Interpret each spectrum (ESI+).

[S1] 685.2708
361.1651	4
235.1330	100	C14H19O3+
207.0655	10	C11H11O4+
193.0854	5	C11H13O3+
181.0860	31	C10H13O3+
Which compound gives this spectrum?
Ion formula probably C32H45O16+. Estimated probability 0.82. RT 5.6 min.

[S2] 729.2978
423.2027	42	C22H31O8+
405.1909	66	C22H29O7+
387.1805	44	C22H27O6+
369.1726	21
357.1704	70	C21H25O5+
355.1424	20
345.1699	100	C20H25O5+
321.1693	67	C18H25O5+
303.1589	23	C18H23O4+
291.1597	99	C17H23O4+
289.1067	17	C16H17O5+
279.1595	25	C16H23O4+
277.1076	17	C15H17O5+
195.1018	40	C11H15O3+
What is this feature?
Ion formula probably C34H49O17+. Estimated probability 0.80. RT 5.8 min.

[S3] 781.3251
781.3271	4	C36H54NaO17+ (precursor)
707.2526	100	C32H44NaO16+ (loss of C4H10O)
545.2009	27	C26H34NaO11+
419.1677	49	C20H28NaO8+
365.1212	29	C16H22NaO8+
311.0732	13	C12H16NaO8+
263.1653	4	C16H23O3+
257.1145	11	C14H18NaO3+
249.1481	4	C15H21O3+
203.0681	5	C10H12NaO3+
What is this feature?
Ion formula probably C36H54NaO17+. Another ion of the same compound would help confirm this. Estimated probability 0.55. RT 5.9 min.

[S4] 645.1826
343.1392	46	C16H23O8+
321.1332	7	C17H21O6+
307.1179	43	C16H19O6+
303.0504	76	C15H11O7+
279.1234	15	C15H19O5+
261.1124	76	C15H17O4+
195.1019	19	C11H15O3+
167.1069	100	C10H15O2+
149.0963	52	C10H13O+
147.0806	24	C10H11O+
139.1120	15	C9H15O+
121.1012	8	C9H13+
119.0859	19	C9H11+
105.0341	7	C7H5O+
Identity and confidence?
Ion formula probably C31H33O15+. Estimated probability 0.51. RT 6.0 min.

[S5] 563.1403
303.0502	66	C15H11O7+
261.0972	10	C11H17O7+
243.0865	40	C11H15O6+
207.0992	5
199.0968	8	C10H15O4+
177.0882	4
169.0861	6	C9H13O3+
159.0289	23	C6H7O5+
141.0184	15	C6H5O4+
97.0290	11	C5H5O2+
85.0654	100	C5H9O+
57.0707	41	C4H9+
Best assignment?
[M+H]+ of C26H26O14; a weak lead is CCC(C)C(=O)OC1C(Oc2cc(O)c3c(=O)c(O)c(-c4ccc(O)cc4)oc3c2O)OC(C(=O)O)C(O)C1O or something close to it. Estimated probability 0.51. RT 6.2 min.
Structure candidates for C26H26O14 [M+H]+, most likely first: CCC(C)C(=O)OC1C(Oc2cc(O)c3c(=O)c(O)c(-c4ccc(O)cc4)oc3c2O)OC(C(=O)O)C(O)C1O: 35%; none of these: 65%

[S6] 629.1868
343.1396	52	C16H23O8+
325.1288	7	C16H21O7+
307.1172	34	C16H19O6+
287.0552	71	C15H11O6+
279.1236	14	C15H19O5+
261.1125	79	C15H17O4+
243.1012	8	C15H15O3+
215.1058	7	C14H15O2+
167.1068	100	C10H15O2+
149.0963	50	C10H13O+
147.0808	21	C10H11O+
139.1118	13	C9H15O+
121.1016	12	C9H13+
119.0857	18	C9H11+
What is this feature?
Ion formula probably C31H33O14+. Estimated probability 0.51. RT 6.2 min.

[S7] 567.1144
333.9623	6
287.0549	22	C15H11O6+
281.0651	7	C13H13O7+
263.0556	18	C13H11O6+
219.0646	4	C12H11O4+
217.0498	4
105.0340	100	C7H5O+
Best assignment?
Ion formula probably C28H23O13+. Estimated probability 0.73. RT 6.3 min.

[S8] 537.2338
333.9865	4
333.9490	5
300.0623	5
249.1487	100	C15H21O3+
235.1336	5	C14H19O3+
207.1021	5	C12H15O3+
195.1019	26	C11H15O3+
193.0861	34	C11H13O3+
181.0862	53	C10H13O3+
139.0389	8	C7H7O3+
What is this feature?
Ion formula probably C27H37O11+. Estimated probability 0.85. RT 6.3 min.

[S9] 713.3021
263.1643	100	C16H23O3+
221.1176	5	C13H17O3+
207.1017	44	C12H15O3+
195.1018	37	C11H15O3+
139.0392	6	C7H7O3+
What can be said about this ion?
Ion formula probably C34H49O16+. Estimated probability 0.53. RT 6.4 min.

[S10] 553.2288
333.9655	8
333.9255	4
265.1718	6
265.1436	100	C15H21O4+
247.1331	8	C15H19O3+
211.0968	12	C11H15O4+
205.0863	4	C12H13O3+
181.0858	16	C10H13O3+
127.0387	6	C6H7O3+
97.0290	4	C5H5O2+
85.0287	3
Best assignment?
Ion formula probably C27H37O12+. Estimated probability 0.80. RT 6.5 min.

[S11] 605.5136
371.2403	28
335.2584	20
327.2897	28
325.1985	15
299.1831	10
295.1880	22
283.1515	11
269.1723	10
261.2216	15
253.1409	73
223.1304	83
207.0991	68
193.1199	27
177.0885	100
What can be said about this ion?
Ion formula C38H69O5+; adduct and structure open. Some main peaks are unassigned, so the spectrum may be mixed. RT 7.7 min.

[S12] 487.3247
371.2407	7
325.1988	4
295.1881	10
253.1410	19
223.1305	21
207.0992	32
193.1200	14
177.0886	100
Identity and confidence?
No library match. Formula candidates: C24H48NaO8+ (94% of fragment height). RT 7.9 min.

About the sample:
Organism: Melaleuca alternifolia
Acquired on: Orbitrap Fusion
This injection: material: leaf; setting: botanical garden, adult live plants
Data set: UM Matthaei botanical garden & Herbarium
